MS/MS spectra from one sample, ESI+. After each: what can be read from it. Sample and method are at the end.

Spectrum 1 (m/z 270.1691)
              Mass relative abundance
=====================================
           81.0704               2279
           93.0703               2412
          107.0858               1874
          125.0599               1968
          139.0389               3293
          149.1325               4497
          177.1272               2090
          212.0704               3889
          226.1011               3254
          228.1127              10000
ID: By mass alone: 149.1325 C11H17+, 139.0389 C7H7O3+, 125.0599 C7H9O2+, 107.0858 C8H11+, 93.0703 C7H9+, 81.0704 C6H9+. No confident formula. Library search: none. Eluted at 1.7 min.

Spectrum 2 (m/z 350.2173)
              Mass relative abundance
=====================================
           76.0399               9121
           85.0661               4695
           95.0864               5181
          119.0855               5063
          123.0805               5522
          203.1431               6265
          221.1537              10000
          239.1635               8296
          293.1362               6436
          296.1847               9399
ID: Tentative composition C16H32NO7+. This spectrum alone may not be enough to confirm it. Eluted at 2.0 min.

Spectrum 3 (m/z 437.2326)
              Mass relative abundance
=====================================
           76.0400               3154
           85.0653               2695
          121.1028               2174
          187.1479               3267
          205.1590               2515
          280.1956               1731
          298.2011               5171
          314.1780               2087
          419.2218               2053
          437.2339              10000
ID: Losses from the precursor: H2O to 419.2218. By mass alone: 85.0653 C5H9O+, 76.0400 C2H6NO2+. No confident formula. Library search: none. Eluted at 2.2 min.

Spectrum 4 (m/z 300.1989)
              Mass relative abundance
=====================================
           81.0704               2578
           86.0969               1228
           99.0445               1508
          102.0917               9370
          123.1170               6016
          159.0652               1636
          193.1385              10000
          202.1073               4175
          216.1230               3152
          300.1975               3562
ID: By mass alone: 123.1170 C9H15+, 102.0917 C5H12NO+, 99.0445 C5H7O2+, 86.0969 C5H12N+, 81.0704 C6H9+. No confident formula. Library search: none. Eluted at 2.3 min.

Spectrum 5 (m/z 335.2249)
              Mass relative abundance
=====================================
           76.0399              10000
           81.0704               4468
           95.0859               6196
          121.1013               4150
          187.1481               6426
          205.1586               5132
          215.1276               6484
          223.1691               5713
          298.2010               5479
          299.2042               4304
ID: Tentative composition C16H32NO6+. What was isolated is the M+1 isotope of that ion. Eluted at 2.3 min.

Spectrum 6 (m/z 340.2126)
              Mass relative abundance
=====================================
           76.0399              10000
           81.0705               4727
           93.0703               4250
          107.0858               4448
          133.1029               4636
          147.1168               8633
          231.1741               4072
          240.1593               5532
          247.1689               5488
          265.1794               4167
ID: Tentative composition C18H30NO5+. Eluted at 2.6 min.
Fragment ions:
- 265.1794 C16H25O3+ (loss of C2H5NO2)
- 247.1689 C16H23O2+ (loss of C2H7NO3)
- 240.1593 C13H22NO3+
- 231.1741 C16H23O+
- 147.1168 C11H15+
- 107.0858 C8H11+
- 93.0703 C7H9+
- 81.0705 C6H9+
- 76.0399 C2H6NO2+

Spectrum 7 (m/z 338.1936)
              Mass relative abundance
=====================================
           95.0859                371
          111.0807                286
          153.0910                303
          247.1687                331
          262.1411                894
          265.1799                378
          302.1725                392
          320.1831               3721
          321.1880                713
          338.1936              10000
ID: Tentative composition C16H29NNaO5+. Eluted at 2.7 min.
Fragment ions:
- 338.1936 C16H29NNaO5+ precursor
- 320.1831 C16H27NNaO4+ (loss of H2O)
- 265.1799 C16H25O3+ (loss of H4NNaO2)
- 262.1411 C13H21NNaO3+ (loss of C3H8O2)
- 247.1687 C16H23O2+ (loss of H6NNaO3)
- 153.0910 C9H13O2+
- 111.0807 C7H11O+
- 95.0859 C7H11+

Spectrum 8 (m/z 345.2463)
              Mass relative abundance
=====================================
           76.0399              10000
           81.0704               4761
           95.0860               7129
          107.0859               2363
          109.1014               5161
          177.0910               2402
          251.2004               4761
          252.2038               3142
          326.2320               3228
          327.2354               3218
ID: Losses from the precursor: H2O to 327.2354. By mass alone: 109.1014 C8H13+, 107.0859 C8H11+, 95.0860 C7H11+, 81.0704 C6H9+, 76.0399 C2H6NO2+. No confident formula. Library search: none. Eluted at 2.8 min.

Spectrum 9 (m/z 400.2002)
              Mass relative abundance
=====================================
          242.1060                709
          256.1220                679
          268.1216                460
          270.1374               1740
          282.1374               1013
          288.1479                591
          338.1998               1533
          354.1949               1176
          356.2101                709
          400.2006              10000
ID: Reads as metal adduct ion. Eluted at 2.9 min.

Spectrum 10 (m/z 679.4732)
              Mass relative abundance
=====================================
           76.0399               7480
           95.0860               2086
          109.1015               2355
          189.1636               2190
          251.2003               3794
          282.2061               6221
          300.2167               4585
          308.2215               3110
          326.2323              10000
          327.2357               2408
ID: By mass alone: 109.1015 C8H13+, 95.0860 C7H11+, 76.0399 C2H6NO2+. No confident formula. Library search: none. Eluted at 2.9 min.

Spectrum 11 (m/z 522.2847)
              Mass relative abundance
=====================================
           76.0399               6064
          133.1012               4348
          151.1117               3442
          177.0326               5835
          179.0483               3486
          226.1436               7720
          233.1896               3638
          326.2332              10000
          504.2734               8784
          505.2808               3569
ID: By mass alone: 151.1117 C10H15O+, 133.1012 C10H13+, 76.0399 C2H6NO2+. No confident formula. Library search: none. Eluted at 3.0 min.

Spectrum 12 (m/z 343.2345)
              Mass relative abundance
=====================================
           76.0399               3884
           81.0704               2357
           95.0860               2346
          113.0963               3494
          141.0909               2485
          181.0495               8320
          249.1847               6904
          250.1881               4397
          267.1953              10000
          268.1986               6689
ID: By mass alone: 141.0909 C8H13O2+, 113.0963 C7H13O+, 95.0860 C7H11+, 81.0704 C6H9+, 76.0399 C2H6NO2+. No confident formula. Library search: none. Eluted at 3.1 min.

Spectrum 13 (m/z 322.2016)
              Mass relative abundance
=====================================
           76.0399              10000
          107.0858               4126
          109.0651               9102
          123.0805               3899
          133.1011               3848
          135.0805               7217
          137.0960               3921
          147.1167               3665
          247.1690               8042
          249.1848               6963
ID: Losses from the precursor: C2H5NO2 to 247.1690. Candidate ion formulas, none certain: C18H28NO4+ (score 0.88, explains 96%). If C18H28NO4+: assigned ions: 249.1848 C16H25O2+, 247.1690 C16H23O2+, 147.1167 C11H15+, 137.0960 C9H13O+, 133.1011 C10H13+, 109.0651 C7H9O+, 107.0858 C8H11+, 76.0399 C2H6NO2+. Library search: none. Eluted at 3.1 min.

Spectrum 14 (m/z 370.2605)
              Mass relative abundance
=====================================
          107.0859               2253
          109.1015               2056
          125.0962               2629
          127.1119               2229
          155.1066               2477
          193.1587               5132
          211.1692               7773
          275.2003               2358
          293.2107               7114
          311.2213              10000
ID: By mass alone: 155.1066 C9H15O2+, 127.1119 C8H15O+, 109.1015 C8H13+, 107.0859 C8H11+. No confident formula. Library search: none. Eluted at 3.4 min.

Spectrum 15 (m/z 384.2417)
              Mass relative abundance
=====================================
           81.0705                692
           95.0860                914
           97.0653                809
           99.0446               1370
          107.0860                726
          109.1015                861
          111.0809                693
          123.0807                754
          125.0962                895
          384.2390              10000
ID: By mass alone: 111.0809 C7H11O+, 109.1015 C8H13+, 107.0860 C8H11+, 99.0446 C5H7O2+, 97.0653 C6H9O+, 95.0860 C7H11+, 81.0705 C6H9+. No confident formula. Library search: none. Eluted at 3.5 min.

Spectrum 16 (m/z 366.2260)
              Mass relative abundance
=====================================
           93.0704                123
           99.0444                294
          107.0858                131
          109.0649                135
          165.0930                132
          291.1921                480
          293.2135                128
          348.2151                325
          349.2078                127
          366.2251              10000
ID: Losses from the precursor: H2O to 348.2151. By mass alone: 109.0649 C7H9O+, 107.0858 C8H11+, 99.0444 C5H7O2+, 93.0704 C7H9+. No confident formula. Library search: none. Eluted at 3.5 min.

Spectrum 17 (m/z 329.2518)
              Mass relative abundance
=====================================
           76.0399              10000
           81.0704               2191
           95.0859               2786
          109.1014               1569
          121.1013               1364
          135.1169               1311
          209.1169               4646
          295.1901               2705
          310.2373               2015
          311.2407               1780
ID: Tentative composition C18H34NO4+. What was isolated is the M+1 isotope of that ion. Eluted at 3.5 min.

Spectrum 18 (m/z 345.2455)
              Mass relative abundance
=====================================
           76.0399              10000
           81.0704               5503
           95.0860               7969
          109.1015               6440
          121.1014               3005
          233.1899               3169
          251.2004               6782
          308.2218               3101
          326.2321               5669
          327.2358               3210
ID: Losses from the precursor: H2O to 327.2358. By mass alone: 109.1015 C8H13+, 95.0860 C7H11+, 81.0704 C6H9+, 76.0399 C2H6NO2+. No confident formula. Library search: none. Eluted at 4.2 min.

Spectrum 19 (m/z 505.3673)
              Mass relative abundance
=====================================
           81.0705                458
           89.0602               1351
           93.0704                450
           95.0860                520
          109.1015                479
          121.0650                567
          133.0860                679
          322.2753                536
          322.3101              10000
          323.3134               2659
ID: Likely formula C26H52N2O5S ([M+H]+, ion C26H53N2O5S+). Eluted at 5.2 min.
Fragment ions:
- 322.3101 C21H40NO+
- 322.2753 C20H36NO2+
- 121.0650 C8H9O+
- 109.1015 C8H13+
- 95.0860 C7H11+
- 93.0704 C7H9+
- 81.0705 C6H9+
Structure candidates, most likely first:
- CCCCCCCCC=CCCCCCCCC(=O)NCCC[N+](C)(C)CC(O)CS(=O)(=O)[O-] as [M+H]+ (0.15)
- CCCCCCCCC=CCCCCCCCC(=O)NCCC[N+](C)(C)CC(O)CS(=O)(=O)O as [M]+ (0.05)
- CCCCCCCCC=CCCCCCCCC(=O)NCCC[N+](C)(C)CCCS(=O)(=O)OO as [M]+ (0.03)
- other (0.77)

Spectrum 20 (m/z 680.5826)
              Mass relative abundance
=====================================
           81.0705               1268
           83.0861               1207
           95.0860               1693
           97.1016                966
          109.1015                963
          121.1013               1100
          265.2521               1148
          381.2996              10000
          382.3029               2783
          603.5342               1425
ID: Likely formula C41H74O6 ([M+NH4]+, ion C41H78NO6+). Eluted at 6.8 min.
Fragment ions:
- 603.5342 C39H71O4+ (loss of C2H7NO2)
- 381.2996 C23H41O4+
- 265.2521 C18H33O+
- 109.1015 C8H13+
- 97.1016 C7H13+
- 95.0860 C7H11+
- 83.0861 C6H11+
- 81.0705 C6H9+

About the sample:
Listed for the study as a whole: Homo sapiens, environmental samples
Instrument: Orbitrap (Q-Exactive)
Preparation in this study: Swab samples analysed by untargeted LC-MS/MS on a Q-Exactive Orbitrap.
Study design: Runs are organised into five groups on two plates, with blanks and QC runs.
Run details: material: swab
